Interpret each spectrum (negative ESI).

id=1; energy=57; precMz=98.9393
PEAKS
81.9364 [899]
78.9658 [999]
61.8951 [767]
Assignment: Likely inorganic or metal-containing ion. This scan alone may not settle the call. It comes off at 441 s.

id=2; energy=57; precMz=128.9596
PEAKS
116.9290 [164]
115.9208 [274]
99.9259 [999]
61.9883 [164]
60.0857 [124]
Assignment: Likely inorganic or metal-containing ion. It comes off at 437 s.

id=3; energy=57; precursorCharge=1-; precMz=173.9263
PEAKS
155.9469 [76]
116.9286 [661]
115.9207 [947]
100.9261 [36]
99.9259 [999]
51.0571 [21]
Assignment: Likely metal adduct ion. It comes off at 441 s.

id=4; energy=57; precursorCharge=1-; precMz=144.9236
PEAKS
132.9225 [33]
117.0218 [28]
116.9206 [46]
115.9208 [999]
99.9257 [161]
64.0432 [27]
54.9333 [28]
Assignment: Likely inorganic or metal-containing ion. It comes off at 440 s.

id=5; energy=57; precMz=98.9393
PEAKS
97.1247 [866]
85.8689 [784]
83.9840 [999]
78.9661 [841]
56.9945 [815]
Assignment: Likely inorganic or metal-containing ion. It comes off at 436 s.

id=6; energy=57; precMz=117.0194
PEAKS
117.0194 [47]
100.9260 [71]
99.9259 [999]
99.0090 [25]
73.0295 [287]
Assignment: [M-H]- of C4H6O4, probably Succinic acid, O=C(O)CCC(=O)O. The spectrum may be mixed. It comes off at 436 s.

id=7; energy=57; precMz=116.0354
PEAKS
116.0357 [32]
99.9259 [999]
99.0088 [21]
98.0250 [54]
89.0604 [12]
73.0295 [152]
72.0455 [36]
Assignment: Composition C4H6NO3-; not identified further. Some main peaks are unassigned, so the spectrum may be mixed. The spectrum may be mixed. It comes off at 437 s.

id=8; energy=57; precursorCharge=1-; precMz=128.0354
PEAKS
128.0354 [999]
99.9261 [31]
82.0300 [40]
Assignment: Composition C5H6NO3-; not identified further. This scan alone may not settle the call. It comes off at 438 s.

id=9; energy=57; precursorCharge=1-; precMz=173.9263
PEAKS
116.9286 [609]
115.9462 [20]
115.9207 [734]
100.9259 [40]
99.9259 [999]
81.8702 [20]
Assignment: Likely metal adduct ion. It comes off at 436 s.

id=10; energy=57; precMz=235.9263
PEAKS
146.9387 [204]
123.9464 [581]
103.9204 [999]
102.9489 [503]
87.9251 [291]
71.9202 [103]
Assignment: Likely inorganic or metal-containing ion. It comes off at 439 s.

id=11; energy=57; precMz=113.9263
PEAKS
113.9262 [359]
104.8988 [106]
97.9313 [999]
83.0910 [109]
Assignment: Likely inorganic or metal-containing ion. This scan alone may not settle the call. It comes off at 439 s.

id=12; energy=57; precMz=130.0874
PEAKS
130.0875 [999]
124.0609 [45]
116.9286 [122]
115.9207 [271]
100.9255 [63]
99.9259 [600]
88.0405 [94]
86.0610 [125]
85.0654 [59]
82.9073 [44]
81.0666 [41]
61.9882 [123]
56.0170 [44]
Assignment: Peaks explained: 88.0405 C3H6NO2-, 86.0610 C4H8NO-. Best ion formula, uncertain: C6H12NO2-. It comes off at 439 s.

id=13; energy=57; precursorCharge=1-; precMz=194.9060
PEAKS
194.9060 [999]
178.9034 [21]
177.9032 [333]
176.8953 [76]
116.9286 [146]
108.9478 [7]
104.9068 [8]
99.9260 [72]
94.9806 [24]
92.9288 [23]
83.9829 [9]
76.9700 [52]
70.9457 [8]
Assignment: Likely inorganic or metal-containing ion. It comes off at 438 s.

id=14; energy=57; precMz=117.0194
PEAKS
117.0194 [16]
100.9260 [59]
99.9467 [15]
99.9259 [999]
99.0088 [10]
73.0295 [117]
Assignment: Composition C4H5O4-; not identified further. The spectrum may be mixed. It comes off at 441 s.

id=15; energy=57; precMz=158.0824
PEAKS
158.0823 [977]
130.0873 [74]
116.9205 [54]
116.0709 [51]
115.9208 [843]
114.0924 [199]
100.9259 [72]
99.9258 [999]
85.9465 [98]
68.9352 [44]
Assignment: Likely inorganic or metal-containing ion. It comes off at 436 s.

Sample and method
Source given for the study: Eggerthella lenta
Mass spectrometer: Thermo Q Exactive HF hybrid Orbitrap
Sample: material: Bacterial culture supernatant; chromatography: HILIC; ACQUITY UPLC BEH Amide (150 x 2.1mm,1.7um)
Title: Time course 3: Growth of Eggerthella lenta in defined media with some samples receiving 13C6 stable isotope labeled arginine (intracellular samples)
